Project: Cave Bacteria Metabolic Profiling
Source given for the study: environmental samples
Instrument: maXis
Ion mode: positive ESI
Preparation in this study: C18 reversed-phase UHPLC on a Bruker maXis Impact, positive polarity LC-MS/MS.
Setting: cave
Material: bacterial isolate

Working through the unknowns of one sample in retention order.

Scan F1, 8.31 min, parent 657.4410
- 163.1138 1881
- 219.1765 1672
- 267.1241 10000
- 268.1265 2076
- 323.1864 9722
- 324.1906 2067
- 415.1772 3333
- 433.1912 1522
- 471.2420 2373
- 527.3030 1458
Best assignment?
Tentatively CC(C)(C)c1cc(CCC(=O)OCC(CO)(CO)COC(=O)CCc2cc(C(C)(C)C)c(O)c(C(C)(C)C)c2)cc(C(C)(C)C)c1O (C39H60O8, [M+H]+).
Candidates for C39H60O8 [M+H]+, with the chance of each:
CC(C)(C)c1cc(CCC(=O)OCC(CO)(CO)COC(=O)CCc2cc(C(C)(C)C)c(O)c(C(C)(C)C)c2)cc(C(C)(C)C)c1O: 0.64
CC(C)(C)c1cc(CCC(=O)OCC(C)(COC(=O)CCc2cc(C(C)(C)C)c(O)c(C(C)(C)C)c2)C(O)O)cc(C(C)(C)C)c1O: 0.07
none of these: 0.29

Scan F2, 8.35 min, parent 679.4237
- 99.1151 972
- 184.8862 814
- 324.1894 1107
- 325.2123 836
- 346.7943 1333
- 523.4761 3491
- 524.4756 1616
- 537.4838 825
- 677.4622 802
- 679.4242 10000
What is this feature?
Best ion formula, uncertain: C39H60NaO8+. Another ion of the same compound would help confirm this.

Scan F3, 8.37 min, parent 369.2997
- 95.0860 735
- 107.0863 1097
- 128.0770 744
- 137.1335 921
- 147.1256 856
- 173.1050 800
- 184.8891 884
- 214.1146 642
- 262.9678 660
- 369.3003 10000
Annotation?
Best ion formula, uncertain: C22H41O4+.

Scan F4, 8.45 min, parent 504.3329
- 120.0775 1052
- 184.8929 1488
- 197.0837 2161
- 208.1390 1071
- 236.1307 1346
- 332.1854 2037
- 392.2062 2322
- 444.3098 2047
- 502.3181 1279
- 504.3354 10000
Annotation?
Neutral losses: C2H4O2 to 444.3098. Best ion formula, uncertain: C27H47NNaO6+. This scan alone may not settle the call.

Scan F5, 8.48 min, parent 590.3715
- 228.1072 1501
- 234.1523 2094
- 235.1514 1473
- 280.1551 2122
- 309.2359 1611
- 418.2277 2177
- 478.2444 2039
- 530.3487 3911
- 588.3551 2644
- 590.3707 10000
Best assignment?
Neutral losses: C2H4O2 to 530.3487. Ranked ion formulas (unconfirmed): C30H58NO6P2+ (100% of fragment height). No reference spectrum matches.

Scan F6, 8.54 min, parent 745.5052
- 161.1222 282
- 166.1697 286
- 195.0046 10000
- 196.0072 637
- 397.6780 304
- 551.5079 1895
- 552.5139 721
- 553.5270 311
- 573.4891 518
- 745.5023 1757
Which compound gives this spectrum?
Best ion formula, uncertain: C38H75NaO10P+.

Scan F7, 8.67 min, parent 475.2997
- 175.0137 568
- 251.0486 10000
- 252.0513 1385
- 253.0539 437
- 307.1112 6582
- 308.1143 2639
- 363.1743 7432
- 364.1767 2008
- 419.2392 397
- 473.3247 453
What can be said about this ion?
Ion C28H44O4P+, likely [M+H]+ of C28H43O4P; structure open.
Candidates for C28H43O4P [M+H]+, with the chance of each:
bis(2,4-ditert-butylphenyl) hydrogen phosphate, CC(C)(C)c1ccc(OP(=O)(O)Oc2ccc(C(C)(C)C)cc2C(C)(C)C)c(C(C)(C)C)c1: 0.30
bis(2,6-ditert-butylphenyl) hydrogen phosphate, CC(C)(C)c1cccc(C(C)(C)C)c1OP(=O)(O)Oc1c(C(C)(C)C)cccc1C(C)(C)C: 0.07
CC(C)(C)CC(C)(C)c1ccc(OP(=O)(O)Oc2ccc(C(C)(C)CC(C)(C)C)cc2)cc1: 0.04
bis(3,5-ditert-butylphenyl) hydrogen phosphate, CC(C)(C)c1cc(OP(=O)(O)Oc2cc(C(C)(C)C)cc(C(C)(C)C)c2)cc(C(C)(C)C)c1: 0.03
none of these: 0.56

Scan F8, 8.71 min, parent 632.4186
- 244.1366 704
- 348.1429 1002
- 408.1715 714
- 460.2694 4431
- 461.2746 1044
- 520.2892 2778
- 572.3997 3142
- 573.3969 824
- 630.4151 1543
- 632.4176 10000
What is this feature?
Neutral losses: C2H4O2 to 572.3997. Best ion formula, uncertain: C34H59NNaO8+. This scan alone may not settle the call.
